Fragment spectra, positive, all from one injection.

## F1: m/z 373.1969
dominant (50-100%):
373.197 [C17H29N2O7+ (precursor)]
intermediate (10-50%):
285.145 [C13H21N2O5+ loss of C4H8O2]
minor (0-10%):
358.174 [C16H26N2O7+•], 91.057, 357.068, 287.006, 86.096 [C5H12N+], 299.161 [C14H23N2O5+ loss of C3H6O2], 309.095, 147.076 [C5H11N2O3+]
Call: Best ion formula, uncertain: C17H29N2O7+. Another ion of the same compound would help confirm this. (p = 0.53). Retention time: 439 s.

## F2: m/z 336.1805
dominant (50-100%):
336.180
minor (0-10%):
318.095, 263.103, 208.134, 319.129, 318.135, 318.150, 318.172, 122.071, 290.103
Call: Reads as metal adduct ion. (p = 0.54). Retention time: 440 s.

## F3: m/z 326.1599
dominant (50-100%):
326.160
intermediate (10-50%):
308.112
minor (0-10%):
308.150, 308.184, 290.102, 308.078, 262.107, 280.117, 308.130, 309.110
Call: Best ion formula, uncertain: C16H24NO6+. Retention time: 441 s.

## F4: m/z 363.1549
dominant (50-100%):
363.156 [C18H23N2O6+ (precursor)]
intermediate (10-50%):
345.145 [C18H21N2O5+ loss of H2O], 345.111
minor (0-10%):
195.065 [C10H11O4+ loss of C8H12N2O2], 313.139 [C14H21N2O6+ loss of C4H2], 135.044 [C8H7O2+], 194.082 [C10H12NO3+ loss of C8H11NO3], 254.102 [C12H16NO5+ loss of C6H7NO], 317.114 [C16H17N2O5+ loss of C2H6O], 235.108 [C12H15N2O3+ loss of C6H8O3]
Call: Best ion formula, uncertain: C18H23N2O6+. (p = 0.81). Retention time: 441 s.

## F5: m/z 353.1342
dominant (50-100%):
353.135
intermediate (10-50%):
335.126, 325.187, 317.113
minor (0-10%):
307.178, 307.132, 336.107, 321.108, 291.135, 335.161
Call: Best ion formula, uncertain: C16H21N2O7+. Retention time: 443 s.

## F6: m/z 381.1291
dominant (50-100%):
381.130 [C17H21N2O8+ (precursor)], 363.118 [C17H19N2O7+ loss of H2O]
intermediate (10-50%):
363.156, 335.124 [C16H19N2O6+ loss of CH2O2], 271.096 [C16H15O4+ loss of CH6N2O4], 299.090, 319.130 [C16H19N2O5+ loss of CH2O3], 345.109 [C17H17N2O6+ loss of 2 H2O]
minor (0-10%):
317.102, 321.110
Call: Best ion formula, uncertain: C17H21N2O8+. (p = 0.54). Retention time: 443 s.

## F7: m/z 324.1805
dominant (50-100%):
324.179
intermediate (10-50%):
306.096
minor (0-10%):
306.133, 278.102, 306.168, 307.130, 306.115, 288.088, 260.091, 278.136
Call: Best ion formula, uncertain: C17H26NO5+. Another ion of the same compound would help confirm this. Retention time: 443 s.

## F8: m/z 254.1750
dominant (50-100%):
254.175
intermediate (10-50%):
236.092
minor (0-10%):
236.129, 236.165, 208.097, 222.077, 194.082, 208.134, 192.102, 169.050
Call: Best ion formula, uncertain: C14H24NO3+. This spectrum alone may not be enough to confirm it. Retention time: 444 s.

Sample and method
Source given for the study: environmental samples
Extract: PPL solid-phase extraction
Method: laboratory 24
Material: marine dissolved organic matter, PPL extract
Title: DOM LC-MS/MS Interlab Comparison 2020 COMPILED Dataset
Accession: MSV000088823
